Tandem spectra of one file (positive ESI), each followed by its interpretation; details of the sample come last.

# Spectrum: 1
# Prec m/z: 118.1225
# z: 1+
• 42.035 [2.3]
• 44.050 [20.0] <C2H6N+ (C4H10O lost)>
• 45.034 [5.2] <C2H5O+ (C4H11N lost)>
• 58.065 [69.7] <C3H8N+ (C3H8O lost)>
• 59.073 [100.0]
• 72.080 [18.9] <C4H10N+ (C2H6O lost)>
• 74.097 [4.6] <C4H12N+ (C2H4O lost)>
• 86.097 [2.3]
• 100.112 [8.8] <C6H14N+ (H2O lost)>
• 118.120 [3.3]
[M+H]+ of C6H15NO, probably N,N-Diethylethanolamine, CCN(CC)CCO. Likely class: Organonitrogen compounds. RT 1733 s.
Candidates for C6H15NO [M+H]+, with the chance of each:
- N,N-Diethylethanolamine, CCN(CC)CCO, p=0.80
- none of these, p=0.20

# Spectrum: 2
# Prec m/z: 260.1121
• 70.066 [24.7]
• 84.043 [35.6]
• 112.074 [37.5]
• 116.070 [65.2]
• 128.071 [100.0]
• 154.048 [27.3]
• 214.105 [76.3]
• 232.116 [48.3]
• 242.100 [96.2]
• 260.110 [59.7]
Losses from the precursor: C5H8O4 to 128.071. Small ions: 116.070 C5H10NO2+. RT 1742 s.

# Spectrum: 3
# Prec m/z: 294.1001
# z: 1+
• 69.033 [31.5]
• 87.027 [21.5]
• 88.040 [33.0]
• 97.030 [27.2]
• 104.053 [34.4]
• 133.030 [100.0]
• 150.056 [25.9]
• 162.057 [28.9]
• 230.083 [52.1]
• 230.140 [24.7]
C11H20NO6S+; most likely C11H19NO6S as [M+H]+. No structure assigned. RT 1730 s.

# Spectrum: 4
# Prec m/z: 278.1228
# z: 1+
• 70.065 [44.8] <C4H8N+>
• 97.025 [17.5]
• 100.077 [25.7] <C5H10NO+>
• 111.043 [22.3]
• 116.069 [31.4]
• 128.069 [91.0]
• 214.107 [56.3] <C10H16NO4+ (CH2O2 + H2O lost)>
• 232.116 [78.3] <C10H18NO5+ (CH2O2 lost)>
• 242.102 [100.0] <C11H16NO5+ (2 H2O lost)>
• 260.110 [92.4]
Tentative composition C11H20NO7+. Another ion of the same compound would help confirm this. RT 1744 s.

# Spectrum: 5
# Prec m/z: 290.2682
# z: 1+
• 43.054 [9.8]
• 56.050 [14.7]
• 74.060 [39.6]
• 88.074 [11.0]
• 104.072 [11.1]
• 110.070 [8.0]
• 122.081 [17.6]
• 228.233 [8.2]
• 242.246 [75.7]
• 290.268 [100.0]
C16H36NO3+; most likely C16H35NO3 as [M+H]+. No structure assigned. RT 1723 s.

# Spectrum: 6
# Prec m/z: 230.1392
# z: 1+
• 66.035 [8.4] <C4H4N+>
• 71.067 [13.4]
• 71.085 [10.4] <C5H11+>
• 79.054 [10.0] <C6H7+>
• 83.058 [9.5]
• 85.101 [13.4] <C6H13+>
• 124.087 [43.3] <C6H10N3+>
• 127.030 [10.8]
• 149.081 [31.2] <C7H9N4+ (C5H7N lost)>
• 230.140 [100.0]
Composition C12H16N5+; not identified further. Likely class: Diazines. This scan alone may not settle the call. RT 1725 s.

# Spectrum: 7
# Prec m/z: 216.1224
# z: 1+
• 55.054 [18.5] <C4H7+>
• 57.070 [26.9] <C4H9+>
• 58.030 [19.4]
• 69.034 [21.7] <C4H5O+>
• 72.081 [100.0] <C4H10N+>
• 74.097 [17.0] <C4H12N+>
• 84.080 [79.2] <C5H10N+>
• 86.097 [40.4] <C5H12N+>
• 114.091 [20.8] <C6H12NO+>
• 216.123 [37.9] <precursor>
C10H18NO4+; most likely C10H17NO4 as [M+H]+. No structure assigned. RT 1738 s.

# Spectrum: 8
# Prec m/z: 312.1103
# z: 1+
• 61.029 [22.6] <C2H5O2+>
• 81.033 [80.6] <C5H5O+>
• 133.030 [65.2]
• 134.034 [45.2]
• 150.058 [45.3] <C5H12NO2S+>
• 162.057 [21.7]
• 198.059 [25.2] <C9H12NO2S+>
• 228.068 [23.7] <C10H14NO3S+ (CH8O4 lost)>
• 230.083 [53.6] <C10H16NO3S+ (CH6O4 lost)>
• 276.091 [100.0] <C11H18NO5S+ (2 H2O lost)>
Tentative composition C11H22NO7S+. RT 1727 s.
Candidates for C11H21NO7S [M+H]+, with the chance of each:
- CSCCC(NC1(CO)OC(CO)C(O)C1O)C(=O)O, p=0.09
- CSCCC(N)C(=O)OC(C=O)C(O)C(O)C(O)CO, p=0.04
- none of these, p=0.87

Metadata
Source: Homo sapiens
Acquired on: 6545 Q-TOF LC/MS
Dose: 15 uL injection
Dataset: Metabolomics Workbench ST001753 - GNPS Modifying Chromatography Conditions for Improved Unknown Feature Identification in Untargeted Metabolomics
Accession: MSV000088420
